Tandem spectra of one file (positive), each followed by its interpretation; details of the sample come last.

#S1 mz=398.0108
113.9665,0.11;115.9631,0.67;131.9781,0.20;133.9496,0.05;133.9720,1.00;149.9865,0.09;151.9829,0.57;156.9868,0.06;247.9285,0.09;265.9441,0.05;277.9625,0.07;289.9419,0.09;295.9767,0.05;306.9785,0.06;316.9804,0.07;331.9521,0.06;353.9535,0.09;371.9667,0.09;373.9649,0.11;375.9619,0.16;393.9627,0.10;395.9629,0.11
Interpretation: Likely inorganic or metal-containing ion. (p = 0.80). tR 12.9 min.

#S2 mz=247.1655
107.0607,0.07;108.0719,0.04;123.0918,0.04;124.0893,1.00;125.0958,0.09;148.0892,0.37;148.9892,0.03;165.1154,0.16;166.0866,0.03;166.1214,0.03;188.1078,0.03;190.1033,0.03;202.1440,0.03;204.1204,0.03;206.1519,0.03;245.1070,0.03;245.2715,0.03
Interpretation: Ion formula probably C12H19N6+. A better scan would help confirm this. Some main peaks are unassigned, so the spectrum may be mixed. tR 12.2 min.

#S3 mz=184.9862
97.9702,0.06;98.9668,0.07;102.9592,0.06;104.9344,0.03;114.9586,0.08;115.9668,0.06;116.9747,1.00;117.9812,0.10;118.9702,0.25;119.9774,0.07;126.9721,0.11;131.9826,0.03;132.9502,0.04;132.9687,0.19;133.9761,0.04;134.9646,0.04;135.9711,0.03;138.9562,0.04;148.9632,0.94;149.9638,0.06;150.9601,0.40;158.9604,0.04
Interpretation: Likely inorganic or metal-containing ion. (p = 0.80). tR 12.4 min.

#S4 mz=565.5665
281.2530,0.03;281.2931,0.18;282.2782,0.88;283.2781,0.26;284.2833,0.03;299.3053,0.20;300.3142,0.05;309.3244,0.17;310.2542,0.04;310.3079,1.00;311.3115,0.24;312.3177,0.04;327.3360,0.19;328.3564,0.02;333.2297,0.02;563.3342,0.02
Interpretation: The ion is C36H73N2O2+. A better scan would help confirm this. tR 11.5 min.

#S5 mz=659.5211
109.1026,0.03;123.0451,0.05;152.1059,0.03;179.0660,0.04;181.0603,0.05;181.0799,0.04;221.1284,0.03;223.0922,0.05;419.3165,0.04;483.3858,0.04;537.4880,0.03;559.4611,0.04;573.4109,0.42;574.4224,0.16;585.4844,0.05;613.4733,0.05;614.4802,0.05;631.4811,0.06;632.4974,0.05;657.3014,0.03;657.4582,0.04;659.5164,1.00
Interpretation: Low-mass fragments fit 109.1026 C8H13+. tR 11.8 min.

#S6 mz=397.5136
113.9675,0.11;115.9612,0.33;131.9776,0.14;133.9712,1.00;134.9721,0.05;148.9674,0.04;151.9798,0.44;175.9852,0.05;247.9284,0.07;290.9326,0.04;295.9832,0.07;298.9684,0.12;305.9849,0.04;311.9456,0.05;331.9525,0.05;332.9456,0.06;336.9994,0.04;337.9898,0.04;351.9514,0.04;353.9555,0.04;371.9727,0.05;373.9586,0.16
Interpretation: Likely inorganic or metal-containing ion. (p = 0.80). tR 12.9 min.

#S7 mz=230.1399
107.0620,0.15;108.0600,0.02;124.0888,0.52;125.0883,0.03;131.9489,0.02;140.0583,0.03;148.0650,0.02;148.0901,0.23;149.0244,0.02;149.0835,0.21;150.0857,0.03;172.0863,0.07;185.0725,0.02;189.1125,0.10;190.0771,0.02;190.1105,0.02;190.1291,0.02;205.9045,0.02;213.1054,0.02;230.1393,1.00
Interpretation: Ion formula probably C12H16N5+. Another ion of the same compound would help confirm this. tR 12.3 min.

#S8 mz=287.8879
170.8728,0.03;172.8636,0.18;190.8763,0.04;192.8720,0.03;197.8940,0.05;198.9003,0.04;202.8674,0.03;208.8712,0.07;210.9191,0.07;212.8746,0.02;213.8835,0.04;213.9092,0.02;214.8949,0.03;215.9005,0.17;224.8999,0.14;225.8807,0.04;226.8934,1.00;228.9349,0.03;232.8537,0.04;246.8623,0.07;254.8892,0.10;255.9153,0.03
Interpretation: Likely inorganic or metal-containing ion. (p = 0.80). tR 12.7 min.

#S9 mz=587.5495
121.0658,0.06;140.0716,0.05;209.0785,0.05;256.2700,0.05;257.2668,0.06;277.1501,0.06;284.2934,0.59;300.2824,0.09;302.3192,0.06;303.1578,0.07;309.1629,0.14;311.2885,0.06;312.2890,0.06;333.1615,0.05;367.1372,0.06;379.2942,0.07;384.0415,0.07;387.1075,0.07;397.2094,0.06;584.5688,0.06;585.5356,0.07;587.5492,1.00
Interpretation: Tentative formulas, best first: C38H71N2O2+ (39% of fragment height). tR 12.0 min.

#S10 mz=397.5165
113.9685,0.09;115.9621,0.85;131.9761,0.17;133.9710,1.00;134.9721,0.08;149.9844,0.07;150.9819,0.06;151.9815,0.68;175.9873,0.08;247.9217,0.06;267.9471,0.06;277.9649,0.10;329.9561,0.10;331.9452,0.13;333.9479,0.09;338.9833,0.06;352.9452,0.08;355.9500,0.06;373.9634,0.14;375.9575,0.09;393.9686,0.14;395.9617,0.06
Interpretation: Likely inorganic or metal-containing ion. (p = 0.80). tR 12.8 min.

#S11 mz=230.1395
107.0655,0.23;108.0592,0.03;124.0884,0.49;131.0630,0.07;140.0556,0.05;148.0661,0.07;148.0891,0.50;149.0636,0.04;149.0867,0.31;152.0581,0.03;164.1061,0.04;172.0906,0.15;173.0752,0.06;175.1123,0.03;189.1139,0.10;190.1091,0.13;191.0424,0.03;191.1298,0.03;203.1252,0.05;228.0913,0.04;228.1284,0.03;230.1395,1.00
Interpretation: Ion formula probably C12H16N5+. Another ion of the same compound would help confirm this. tR 12.3 min.

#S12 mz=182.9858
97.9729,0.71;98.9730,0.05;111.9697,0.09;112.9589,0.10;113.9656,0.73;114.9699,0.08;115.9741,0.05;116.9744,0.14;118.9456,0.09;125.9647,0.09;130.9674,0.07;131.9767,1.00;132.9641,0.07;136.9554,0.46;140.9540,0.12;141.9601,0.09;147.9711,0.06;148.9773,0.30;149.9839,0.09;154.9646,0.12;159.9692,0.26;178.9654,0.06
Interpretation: Likely inorganic or metal-containing ion. (p = 0.80). tR 12.7 min.

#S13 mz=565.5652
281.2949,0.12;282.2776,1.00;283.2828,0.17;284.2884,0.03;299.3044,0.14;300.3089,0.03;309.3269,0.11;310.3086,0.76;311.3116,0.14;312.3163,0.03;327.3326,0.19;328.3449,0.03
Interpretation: Likely N-[2-(hexadecanoylamino)ethyl]octadecanamide, CCCCCCCCCCCCCCCCCC(=O)NCCNC(=O)CCCCCCCCCCCCCCC or a close isomer (C36H72N2O2, [M+H]+). Likely class: Fatty Acyls. (p = 0.73). tR 11.5 min.
Fragment ions: m/z 281.2949 C18H37N2+ | m/z 282.2776 C18H36NO+ | m/z 299.3044 C18H39N2O+ | m/z 309.3269 C20H41N2+ | m/z 310.3086 C20H40NO+
Chance of each structure for C36H72N2O2 [M+H]+: N-[2-(hexadecanoylamino)ethyl]octadecanamide, CCCCCCCCCCCCCCCCCC(=O)NCCNC(=O)CCCCCCCCCCCCCCC 73% | not listed 27%

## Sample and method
Organism: Bacillus subtilis
MS platform: maXis
Genotype: morphotype S
Strain: EA-CB0015
Data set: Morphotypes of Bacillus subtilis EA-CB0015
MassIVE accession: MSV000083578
